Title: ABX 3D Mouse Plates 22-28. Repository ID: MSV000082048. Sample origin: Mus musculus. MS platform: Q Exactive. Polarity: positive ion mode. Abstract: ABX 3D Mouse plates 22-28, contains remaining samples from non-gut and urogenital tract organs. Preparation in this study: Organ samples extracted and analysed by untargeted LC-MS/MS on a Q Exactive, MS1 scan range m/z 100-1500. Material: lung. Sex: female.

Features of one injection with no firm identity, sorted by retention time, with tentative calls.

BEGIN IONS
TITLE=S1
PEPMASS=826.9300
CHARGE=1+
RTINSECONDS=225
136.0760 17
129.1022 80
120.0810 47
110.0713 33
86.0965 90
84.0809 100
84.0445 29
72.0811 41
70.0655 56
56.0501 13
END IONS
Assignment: Low-mass fragments fit 136.0760 C8H10NO+, 129.1022 C6H13N2O+, 120.0810 C8H10N+, 110.0713 C5H8N3+, 86.0965 C5H12N+, 84.0809 C5H10N+, 84.0445 C4H6NO+, 72.0811 C4H10N+, 70.0655 C4H8N+.

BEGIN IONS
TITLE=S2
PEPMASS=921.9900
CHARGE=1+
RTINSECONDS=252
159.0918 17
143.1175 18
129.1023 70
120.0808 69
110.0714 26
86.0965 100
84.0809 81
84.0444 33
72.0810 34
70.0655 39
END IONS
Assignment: Low-mass fragments fit 159.0918 C10H11N2+, 129.1023 C6H13N2O+, 120.0808 C8H10N+, 110.0714 C5H8N3+, 86.0965 C5H12N+, 84.0809 C5H10N+, 84.0444 C4H6NO+, 72.0810 C4H10N+, 70.0655 C4H8N+.

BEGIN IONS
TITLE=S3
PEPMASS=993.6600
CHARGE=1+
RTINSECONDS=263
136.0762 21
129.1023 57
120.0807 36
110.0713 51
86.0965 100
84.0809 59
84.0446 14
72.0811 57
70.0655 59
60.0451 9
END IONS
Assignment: Low-mass fragments fit 136.0762 C8H10NO+, 129.1023 C6H13N2O+, 120.0807 C8H10N+, 110.0713 C5H8N3+, 86.0965 C5H12N+, 84.0809 C5H10N+, 84.0446 C4H6NO+, 72.0811 C4H10N+, 70.0655 C4H8N+.

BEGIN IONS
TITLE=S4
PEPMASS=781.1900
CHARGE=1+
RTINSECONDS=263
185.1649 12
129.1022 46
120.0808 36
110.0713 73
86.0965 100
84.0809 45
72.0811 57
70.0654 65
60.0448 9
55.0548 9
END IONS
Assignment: Low-mass fragments fit 129.1022 C6H13N2O+, 120.0808 C8H10N+, 110.0713 C5H8N3+, 86.0965 C5H12N+, 84.0809 C5H10N+, 72.0811 C4H10N+, 70.0654 C4H8N+, 60.0448 C2H6NO+, 55.0548 C4H7+.

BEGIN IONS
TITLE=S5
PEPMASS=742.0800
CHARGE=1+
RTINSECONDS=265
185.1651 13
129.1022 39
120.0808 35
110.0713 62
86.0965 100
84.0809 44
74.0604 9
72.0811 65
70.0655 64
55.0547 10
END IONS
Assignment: Low-mass fragments fit 129.1022 C6H13N2O+, 120.0808 C8H10N+, 110.0713 C5H8N3+, 86.0965 C5H12N+, 84.0809 C5H10N+, 74.0604 C3H8NO+, 72.0811 C4H10N+, 70.0655 C4H8N+, 55.0547 C4H7+.

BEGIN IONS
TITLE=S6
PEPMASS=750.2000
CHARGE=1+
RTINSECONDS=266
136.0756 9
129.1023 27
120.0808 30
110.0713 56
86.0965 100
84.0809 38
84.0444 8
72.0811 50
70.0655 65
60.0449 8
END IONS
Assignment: Low-mass fragments fit 136.0756 C8H10NO+, 129.1023 C6H13N2O+, 120.0808 C8H10N+, 110.0713 C5H8N3+, 86.0965 C5H12N+, 84.0809 C5H10N+, 84.0444 C4H6NO+, 72.0811 C4H10N+, 70.0655 C4H8N+, 60.0449 C2H6NO+.

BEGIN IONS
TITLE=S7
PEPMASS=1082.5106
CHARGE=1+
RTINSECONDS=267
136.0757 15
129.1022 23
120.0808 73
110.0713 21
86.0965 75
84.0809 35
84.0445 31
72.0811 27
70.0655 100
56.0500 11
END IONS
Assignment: Low-mass fragments fit 136.0757 C8H10NO+, 129.1022 C6H13N2O+, 120.0808 C8H10N+, 110.0713 C5H8N3+, 86.0965 C5H12N+, 84.0809 C5H10N+, 84.0445 C4H6NO+, 72.0811 C4H10N+, 70.0655 C4H8N+, 56.0500 C3H6N+.

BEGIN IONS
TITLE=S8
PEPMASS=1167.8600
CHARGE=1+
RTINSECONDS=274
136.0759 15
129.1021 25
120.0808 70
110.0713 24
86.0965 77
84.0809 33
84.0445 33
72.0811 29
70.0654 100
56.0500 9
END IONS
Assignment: Low-mass fragments fit 136.0759 C8H10NO+, 129.1021 C6H13N2O+, 120.0808 C8H10N+, 110.0713 C5H8N3+, 86.0965 C5H12N+, 84.0809 C5H10N+, 84.0445 C4H6NO+, 72.0811 C4H10N+, 70.0654 C4H8N+, 56.0500 C3H6N+.
